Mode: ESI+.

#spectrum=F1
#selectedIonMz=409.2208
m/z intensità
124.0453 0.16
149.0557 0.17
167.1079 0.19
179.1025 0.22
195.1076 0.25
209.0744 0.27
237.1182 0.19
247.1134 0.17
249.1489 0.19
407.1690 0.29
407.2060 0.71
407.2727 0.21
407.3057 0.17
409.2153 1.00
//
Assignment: Unknown. Eluted at 14.5 min.

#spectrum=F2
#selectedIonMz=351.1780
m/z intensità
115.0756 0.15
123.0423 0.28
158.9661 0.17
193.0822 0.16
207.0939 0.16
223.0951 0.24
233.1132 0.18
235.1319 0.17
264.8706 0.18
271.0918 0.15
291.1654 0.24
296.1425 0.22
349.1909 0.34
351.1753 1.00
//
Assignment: Ion formula probably C17H28NaO6+. A better scan would help confirm this. Eluted at 14.5 min.

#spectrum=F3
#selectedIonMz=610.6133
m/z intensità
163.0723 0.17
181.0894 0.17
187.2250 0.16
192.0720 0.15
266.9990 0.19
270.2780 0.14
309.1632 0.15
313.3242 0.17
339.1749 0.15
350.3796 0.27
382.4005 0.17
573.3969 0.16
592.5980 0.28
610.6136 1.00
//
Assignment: Ion formula probably C39H80NO3+. Eluted at 14.5 min.

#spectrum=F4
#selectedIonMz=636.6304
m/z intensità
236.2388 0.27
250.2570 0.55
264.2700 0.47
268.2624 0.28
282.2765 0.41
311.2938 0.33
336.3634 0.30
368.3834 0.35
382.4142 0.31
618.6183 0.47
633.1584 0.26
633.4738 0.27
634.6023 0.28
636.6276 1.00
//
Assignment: Ion formula probably C41H82NO3+. Eluted at 14.5 min.

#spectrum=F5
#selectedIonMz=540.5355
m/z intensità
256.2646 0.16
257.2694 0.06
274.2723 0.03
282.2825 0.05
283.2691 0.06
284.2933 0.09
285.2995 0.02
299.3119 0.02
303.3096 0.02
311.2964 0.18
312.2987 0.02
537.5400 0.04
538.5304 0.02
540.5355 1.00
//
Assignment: Ion formula probably C34H70NO3+. This spectrum alone may not be enough to confirm it. Eluted at 14.5 min.

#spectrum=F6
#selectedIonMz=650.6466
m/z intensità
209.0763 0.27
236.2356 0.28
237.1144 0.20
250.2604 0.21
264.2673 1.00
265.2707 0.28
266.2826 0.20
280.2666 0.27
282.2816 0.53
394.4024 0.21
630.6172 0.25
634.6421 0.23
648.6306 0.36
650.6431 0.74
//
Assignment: Ion formula probably C42H84NO3+. Eluted at 14.5 min.

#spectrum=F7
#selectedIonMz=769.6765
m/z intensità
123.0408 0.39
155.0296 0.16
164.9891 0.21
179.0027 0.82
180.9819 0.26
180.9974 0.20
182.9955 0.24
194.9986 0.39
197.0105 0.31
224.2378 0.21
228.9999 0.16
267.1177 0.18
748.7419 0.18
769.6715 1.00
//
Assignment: No confident match or formula. Eluted at 14.5 min.

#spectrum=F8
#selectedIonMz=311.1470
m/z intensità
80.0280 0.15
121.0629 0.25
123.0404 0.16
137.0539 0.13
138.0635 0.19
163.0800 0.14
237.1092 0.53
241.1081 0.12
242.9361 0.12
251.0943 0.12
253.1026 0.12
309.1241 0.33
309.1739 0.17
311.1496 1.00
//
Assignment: Unassigned. Eluted at 14.5 min.

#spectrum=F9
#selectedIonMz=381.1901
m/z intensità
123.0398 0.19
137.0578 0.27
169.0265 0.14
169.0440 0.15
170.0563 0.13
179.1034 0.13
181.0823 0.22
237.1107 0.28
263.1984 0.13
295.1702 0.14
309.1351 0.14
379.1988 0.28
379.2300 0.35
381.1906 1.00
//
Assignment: Ion formula probably C20H29O7+. A better scan would help confirm this. Some main peaks are unassigned, so the spectrum may be mixed. Eluted at 14.5 min.

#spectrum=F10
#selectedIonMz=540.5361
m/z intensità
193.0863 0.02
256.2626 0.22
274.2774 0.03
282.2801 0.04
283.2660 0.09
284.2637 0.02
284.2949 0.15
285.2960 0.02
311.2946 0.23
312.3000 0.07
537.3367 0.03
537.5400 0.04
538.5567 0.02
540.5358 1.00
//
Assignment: Formula candidates: C34H70NO3+, score 0.67. The first would be C34H69NO3 as [M+H]+. If C34H70NO3+: assigned ions: 311.2946 C20H39O2+, 284.2949 C18H38NO+, 282.2801 C18H36NO+, 256.2626 C16H34NO+. Eluted at 14.5 min.

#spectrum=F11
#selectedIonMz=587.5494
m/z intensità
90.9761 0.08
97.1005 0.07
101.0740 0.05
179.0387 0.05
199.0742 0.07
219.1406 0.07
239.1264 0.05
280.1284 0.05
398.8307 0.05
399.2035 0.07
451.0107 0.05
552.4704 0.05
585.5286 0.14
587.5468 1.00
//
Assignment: Composition C36H72N2NaO2+; not identified further. Another ion of the same compound would help confirm this. Eluted at 14.5 min.

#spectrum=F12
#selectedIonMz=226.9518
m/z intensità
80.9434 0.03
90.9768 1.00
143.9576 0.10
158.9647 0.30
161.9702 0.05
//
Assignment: Likely inorganic or metal-containing ion. Confidence 0.80. Eluted at 14.6 min.

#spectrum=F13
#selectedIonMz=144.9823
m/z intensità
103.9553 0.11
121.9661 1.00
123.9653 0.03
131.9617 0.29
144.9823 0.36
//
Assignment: Ion formula probably C5H2N2NaS+. This spectrum alone may not be enough to confirm it. Some main peaks are unassigned, so the spectrum may be mixed. Eluted at 14.6 min.

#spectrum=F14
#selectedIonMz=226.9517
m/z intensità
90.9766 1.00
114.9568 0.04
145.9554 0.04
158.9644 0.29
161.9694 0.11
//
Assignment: Likely inorganic or metal-containing ion. Confidence 0.80. Eluted at 14.6 min.

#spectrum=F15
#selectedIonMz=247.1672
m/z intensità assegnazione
124.0871 1.00 C6H10N3+
125.0902 0.04
148.0883 0.06
189.1158 0.04
206.1390 0.08 C10H16N5+ (C2H3N lost)
247.1659 0.14 precursor
//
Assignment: Composition C12H19N6+; not identified further. A better scan would help confirm this. Confidence 0.95. Eluted at 14.6 min.

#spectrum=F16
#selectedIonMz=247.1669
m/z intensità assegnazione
83.0595 0.04 C4H7N2+
124.0877 1.00 C6H10N3+
148.0850 0.07
165.1116 0.06
168.1309 0.03
189.1119 0.04
206.1334 0.04
228.2343 0.06
247.1679 0.10 precursor
//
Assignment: Composition C12H19N6+; not identified further. A better scan would help confirm this. Confidence 0.95. Eluted at 14.6 min.

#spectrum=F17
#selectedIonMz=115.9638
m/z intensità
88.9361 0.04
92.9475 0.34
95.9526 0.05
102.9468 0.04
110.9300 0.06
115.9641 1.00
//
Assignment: Likely inorganic or metal-containing ion. Confidence 0.65. Eluted at 14.6 min.

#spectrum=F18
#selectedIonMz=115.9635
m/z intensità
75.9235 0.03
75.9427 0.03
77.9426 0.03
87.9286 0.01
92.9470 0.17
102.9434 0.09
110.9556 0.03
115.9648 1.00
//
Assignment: Likely inorganic or metal-containing ion. Confidence 0.80. Eluted at 14.6 min.

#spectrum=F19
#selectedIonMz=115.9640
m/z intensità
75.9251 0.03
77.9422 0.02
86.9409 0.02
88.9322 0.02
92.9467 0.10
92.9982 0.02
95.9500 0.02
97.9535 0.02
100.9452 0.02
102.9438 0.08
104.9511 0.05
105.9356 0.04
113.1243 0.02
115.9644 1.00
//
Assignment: Likely inorganic or metal-containing ion. Confidence 0.65. Eluted at 14.6 min.

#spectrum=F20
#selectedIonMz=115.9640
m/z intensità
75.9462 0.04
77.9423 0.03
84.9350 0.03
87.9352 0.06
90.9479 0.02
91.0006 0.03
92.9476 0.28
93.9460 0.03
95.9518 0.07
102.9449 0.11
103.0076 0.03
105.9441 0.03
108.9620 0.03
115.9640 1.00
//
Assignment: Likely inorganic or metal-containing ion. Confidence 0.65. Eluted at 14.7 min.

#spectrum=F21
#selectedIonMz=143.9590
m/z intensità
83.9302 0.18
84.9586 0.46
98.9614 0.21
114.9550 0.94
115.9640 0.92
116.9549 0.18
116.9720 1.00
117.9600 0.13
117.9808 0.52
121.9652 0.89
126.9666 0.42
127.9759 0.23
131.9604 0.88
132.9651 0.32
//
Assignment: Likely inorganic or metal-containing ion. Confidence 0.80. Eluted at 14.7 min.

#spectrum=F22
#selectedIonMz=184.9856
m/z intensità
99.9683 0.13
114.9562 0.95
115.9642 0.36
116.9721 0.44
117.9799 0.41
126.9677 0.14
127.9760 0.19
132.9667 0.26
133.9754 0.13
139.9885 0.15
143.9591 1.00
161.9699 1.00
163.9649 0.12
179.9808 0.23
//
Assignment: Likely inorganic or metal-containing ion. Confidence 0.80. Eluted at 14.7 min.

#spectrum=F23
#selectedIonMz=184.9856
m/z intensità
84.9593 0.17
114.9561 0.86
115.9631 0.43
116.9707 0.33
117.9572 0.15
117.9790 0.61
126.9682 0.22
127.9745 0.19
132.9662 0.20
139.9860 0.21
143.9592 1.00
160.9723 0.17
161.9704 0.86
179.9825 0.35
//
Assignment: Likely inorganic or metal-containing ion. Confidence 0.80. Eluted at 14.7 min.

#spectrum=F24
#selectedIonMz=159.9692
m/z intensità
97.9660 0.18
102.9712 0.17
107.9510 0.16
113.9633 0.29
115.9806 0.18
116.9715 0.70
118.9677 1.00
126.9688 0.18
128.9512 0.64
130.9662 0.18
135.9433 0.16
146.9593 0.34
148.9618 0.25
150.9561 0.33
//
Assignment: Likely inorganic or metal-containing ion. Confidence 0.65. Eluted at 14.7 min.

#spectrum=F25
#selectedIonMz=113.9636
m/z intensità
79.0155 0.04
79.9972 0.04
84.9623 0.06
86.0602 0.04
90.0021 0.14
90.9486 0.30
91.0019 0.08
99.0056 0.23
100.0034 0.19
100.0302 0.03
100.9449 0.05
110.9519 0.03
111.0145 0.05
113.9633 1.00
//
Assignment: Likely iron adduct ion: FeC2H4NO+. A better scan would help confirm this. Confidence 0.95. Eluted at 14.7 min.

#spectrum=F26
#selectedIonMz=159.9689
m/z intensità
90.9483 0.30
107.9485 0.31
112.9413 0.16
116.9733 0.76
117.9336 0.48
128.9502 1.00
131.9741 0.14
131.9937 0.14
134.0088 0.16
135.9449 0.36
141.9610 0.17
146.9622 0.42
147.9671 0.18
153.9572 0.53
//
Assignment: Likely inorganic or metal-containing ion. Confidence 0.65. Eluted at 14.7 min.

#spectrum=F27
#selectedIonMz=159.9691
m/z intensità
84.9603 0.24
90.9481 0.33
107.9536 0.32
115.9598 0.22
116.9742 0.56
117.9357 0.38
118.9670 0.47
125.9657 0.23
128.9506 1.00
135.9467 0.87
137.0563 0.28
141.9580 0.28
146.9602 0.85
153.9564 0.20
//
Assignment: Likely inorganic or metal-containing ion. Confidence 0.65. Eluted at 14.7 min.

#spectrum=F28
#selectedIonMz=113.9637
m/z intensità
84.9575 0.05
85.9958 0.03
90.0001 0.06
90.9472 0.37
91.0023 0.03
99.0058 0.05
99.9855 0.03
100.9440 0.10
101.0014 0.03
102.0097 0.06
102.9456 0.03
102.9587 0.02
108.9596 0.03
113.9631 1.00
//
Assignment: Likely iron adduct ion: FeC2H4NO+. A better scan would help confirm this. Confidence 0.95. Eluted at 14.7 min.

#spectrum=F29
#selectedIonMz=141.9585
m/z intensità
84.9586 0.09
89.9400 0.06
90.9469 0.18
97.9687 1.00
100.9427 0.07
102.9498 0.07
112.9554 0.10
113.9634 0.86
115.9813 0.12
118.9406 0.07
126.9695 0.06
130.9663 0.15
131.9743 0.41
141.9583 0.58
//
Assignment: Likely inorganic or metal-containing ion. Confidence 0.80. Eluted at 14.8 min.

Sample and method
MS platform: maXis 4G
Run type: blank
Method: maXis 4G LC-MS
Title: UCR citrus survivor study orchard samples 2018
